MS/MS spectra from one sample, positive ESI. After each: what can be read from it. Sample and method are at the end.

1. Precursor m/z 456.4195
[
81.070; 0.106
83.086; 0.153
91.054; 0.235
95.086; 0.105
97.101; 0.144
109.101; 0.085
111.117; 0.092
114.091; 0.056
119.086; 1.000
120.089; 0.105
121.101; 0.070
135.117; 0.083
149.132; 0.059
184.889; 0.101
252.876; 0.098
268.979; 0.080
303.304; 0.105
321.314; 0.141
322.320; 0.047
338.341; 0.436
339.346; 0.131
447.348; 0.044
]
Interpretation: Peaks explained: 338.341 C22H44NO+, 119.086 C9H11+, 91.054 C7H7+. Ion C31H54NO+, likely [M+H]+ of C31H53NO; structure open. Confidence 0.80. It comes off at 679 s.

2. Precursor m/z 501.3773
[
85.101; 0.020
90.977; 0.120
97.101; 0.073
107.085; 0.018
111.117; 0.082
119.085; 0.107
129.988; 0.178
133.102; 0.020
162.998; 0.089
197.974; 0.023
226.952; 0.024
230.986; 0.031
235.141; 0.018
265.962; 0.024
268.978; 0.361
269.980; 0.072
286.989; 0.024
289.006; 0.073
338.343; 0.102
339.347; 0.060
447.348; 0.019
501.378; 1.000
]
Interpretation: Ion formula probably C26H54NaO7+. This ion alone may not settle the call. It comes off at 681 s.

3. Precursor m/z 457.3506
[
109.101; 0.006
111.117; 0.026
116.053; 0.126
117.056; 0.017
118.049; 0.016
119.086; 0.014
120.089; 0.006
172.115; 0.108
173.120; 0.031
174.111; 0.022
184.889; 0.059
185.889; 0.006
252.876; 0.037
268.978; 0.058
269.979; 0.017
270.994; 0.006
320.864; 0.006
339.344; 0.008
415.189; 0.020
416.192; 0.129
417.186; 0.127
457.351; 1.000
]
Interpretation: Composition C24H50NaO6+; not identified further. This ion alone may not settle the call. It comes off at 681 s.

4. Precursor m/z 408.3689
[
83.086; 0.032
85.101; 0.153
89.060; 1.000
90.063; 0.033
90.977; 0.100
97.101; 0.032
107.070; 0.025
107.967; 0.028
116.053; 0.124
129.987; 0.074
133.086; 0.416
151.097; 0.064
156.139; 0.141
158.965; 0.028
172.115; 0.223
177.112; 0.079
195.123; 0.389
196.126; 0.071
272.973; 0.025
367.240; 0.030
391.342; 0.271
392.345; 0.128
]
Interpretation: Peaks explained: 391.342 C22H47O5+, 195.123 C8H19O5+, 156.139 C9H18NO+, 85.101 C6H13+. Tentatively 2-[2-[2-(2-tetradecoxyethoxy)ethoxy]ethoxy]ethanol, CCCCCCCCCCCCCCOCCOCCOCCOCCO or a related isomer (C22H46O5, [M+NH4]+). Confidence 0.67. It comes off at 682 s.
Chance of each structure for C22H46O5 [M+NH4]+: 2-[2-[2-(2-tetradecoxyethoxy)ethoxy]ethoxy]ethanol, CCCCCCCCCCCCCCOCCOCCOCCOCCO, p=67%; something else, p=33%

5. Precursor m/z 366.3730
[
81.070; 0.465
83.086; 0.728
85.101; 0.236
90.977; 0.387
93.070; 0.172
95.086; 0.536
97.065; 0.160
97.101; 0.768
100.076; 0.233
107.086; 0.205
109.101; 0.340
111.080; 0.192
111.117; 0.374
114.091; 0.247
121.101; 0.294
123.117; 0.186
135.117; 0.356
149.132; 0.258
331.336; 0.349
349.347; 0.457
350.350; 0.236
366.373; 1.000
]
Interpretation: Fragments: 97.101 C7H13+, 95.086 C7H11+, 83.086 C6H11+, 81.070 C6H9+. Ion C24H48NO+, likely [M+H]+ of C24H47NO; structure open. Likely class: Fatty Acyls. Confidence 0.92. It comes off at 683 s.

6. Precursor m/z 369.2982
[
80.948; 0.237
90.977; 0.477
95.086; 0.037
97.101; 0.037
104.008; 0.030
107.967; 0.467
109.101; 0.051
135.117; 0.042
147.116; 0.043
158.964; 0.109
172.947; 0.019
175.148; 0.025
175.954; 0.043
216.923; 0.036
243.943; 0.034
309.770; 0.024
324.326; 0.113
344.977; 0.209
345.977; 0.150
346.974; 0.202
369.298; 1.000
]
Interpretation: Ion formula probably C20H42NaO4+. This ion alone may not settle the call. Some main peaks are unassigned, so the spectrum may be mixed. It comes off at 685 s.

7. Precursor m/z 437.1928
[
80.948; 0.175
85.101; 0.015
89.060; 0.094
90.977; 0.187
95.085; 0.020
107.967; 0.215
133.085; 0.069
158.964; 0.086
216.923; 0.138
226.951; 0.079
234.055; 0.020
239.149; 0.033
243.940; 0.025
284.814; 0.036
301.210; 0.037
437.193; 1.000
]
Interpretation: Not annotated. It comes off at 687 s.

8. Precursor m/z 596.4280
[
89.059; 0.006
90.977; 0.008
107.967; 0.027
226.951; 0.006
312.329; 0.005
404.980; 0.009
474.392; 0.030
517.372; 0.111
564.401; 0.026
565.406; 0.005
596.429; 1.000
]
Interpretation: Mass differences fit CH4O to 564.401. It comes off at 687 s.

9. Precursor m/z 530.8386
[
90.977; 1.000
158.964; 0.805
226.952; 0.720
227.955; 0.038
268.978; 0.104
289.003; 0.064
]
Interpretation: Probably not a sample metabolite as such: salt cluster ion, C5H9O12Cl2Na7K+. Confidence 0.85. It comes off at 691 s.

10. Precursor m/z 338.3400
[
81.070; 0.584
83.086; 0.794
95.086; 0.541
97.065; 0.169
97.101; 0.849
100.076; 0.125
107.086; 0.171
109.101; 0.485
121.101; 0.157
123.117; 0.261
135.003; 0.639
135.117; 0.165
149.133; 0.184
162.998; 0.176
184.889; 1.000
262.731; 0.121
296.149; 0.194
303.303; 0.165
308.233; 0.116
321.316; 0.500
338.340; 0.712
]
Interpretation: Assigned ions: 97.101 C7H13+, 95.086 C7H11+, 83.086 C6H11+, 81.070 C6H9+. Ion C22H44NO+, likely [M+H]+ of C22H43NO; structure open. Confidence 0.94. It comes off at 693 s.

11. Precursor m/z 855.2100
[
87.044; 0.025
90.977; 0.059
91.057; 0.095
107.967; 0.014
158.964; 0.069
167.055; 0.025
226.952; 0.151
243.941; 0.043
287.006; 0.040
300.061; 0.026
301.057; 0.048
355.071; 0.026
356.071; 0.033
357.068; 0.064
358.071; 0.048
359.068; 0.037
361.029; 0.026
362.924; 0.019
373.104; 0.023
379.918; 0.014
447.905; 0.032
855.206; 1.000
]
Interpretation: Unknown. It comes off at 694 s.

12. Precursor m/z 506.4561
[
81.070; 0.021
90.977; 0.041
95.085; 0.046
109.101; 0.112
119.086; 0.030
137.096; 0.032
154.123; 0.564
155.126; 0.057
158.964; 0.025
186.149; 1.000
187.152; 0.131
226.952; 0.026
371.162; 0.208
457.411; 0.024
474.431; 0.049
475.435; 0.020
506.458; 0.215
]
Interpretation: Main product ions: 186.149 C10H20NO2+, 154.123 C9H16NO+, 109.101 C8H13+. Ion C32H60NO3+, likely [M+H]+ of C32H59NO3; structure open. Confidence 0.89. It comes off at 695 s.
Chance of each structure for C32H59NO3 [M+H]+: CCCCCCCCC=CCCCCCCCCCCCC(=O)NCC1(CC(=O)OC)CCCCC1 (in silico), p=20%; something else, p=80%

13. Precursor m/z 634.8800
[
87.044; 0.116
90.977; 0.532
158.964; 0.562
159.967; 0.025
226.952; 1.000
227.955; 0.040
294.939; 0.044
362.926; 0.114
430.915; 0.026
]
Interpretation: Reads as inorganic or metal-containing ion. Confidence 0.80. It comes off at 696 s.

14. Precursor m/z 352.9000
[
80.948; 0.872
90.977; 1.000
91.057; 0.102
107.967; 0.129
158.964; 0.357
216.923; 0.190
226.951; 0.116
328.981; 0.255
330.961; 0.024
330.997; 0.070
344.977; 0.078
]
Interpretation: Reads as inorganic or metal-containing ion. Confidence 0.80. It comes off at 699 s.

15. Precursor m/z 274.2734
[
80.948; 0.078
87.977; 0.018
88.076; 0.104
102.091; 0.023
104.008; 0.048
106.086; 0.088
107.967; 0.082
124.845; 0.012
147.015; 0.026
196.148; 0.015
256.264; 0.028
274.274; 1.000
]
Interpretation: Fragments: 256.264 C16H34NO+, 106.086 C4H12NO2+, 102.091 C5H12NO+, 88.076 C4H10NO+. Composition C16H36NO2+; not identified further. It comes off at 699 s.

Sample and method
Instrument: Q Exactive
Method: positive mode
Run type: blank
Title: Marine DOM Hawaii K-Bay Survey
Keywords: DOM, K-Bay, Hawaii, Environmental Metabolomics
